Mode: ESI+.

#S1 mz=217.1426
strong (>30%): 217.1415 [C11H21O4+ (precursor)]
medium (5-30%): 105.0326 [C7H5O+] 135.1183 [C10H15+ (loss of CH6O4)] 153.1290 [C10H17O+ (loss of CH2O2 + H2O)]
weak (<5%): 91.0464 121.1046 163.0993 180.0596 181.0505 197.0182
Result: Tentative composition C11H21O4+. Estimated probability 0.79. Retention 234 s.
Chance of each structure for C11H20O4 [M+H]+: Undecanedioic acid, O=C(O)CCCCCCCCCC(=O)O (16%); 2,3-dimethylnonanedioic acid, CC(CCCCCC(=O)O)C(C)C(=O)O (4%); none of these (80%)

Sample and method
Species: Homo sapiens
MS platform: maXis
Extract: 80% methanol
Method: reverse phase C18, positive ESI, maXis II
Material: skin swab
Clinical group: deceased
Treatment: decomposition of donor body outdoors
Data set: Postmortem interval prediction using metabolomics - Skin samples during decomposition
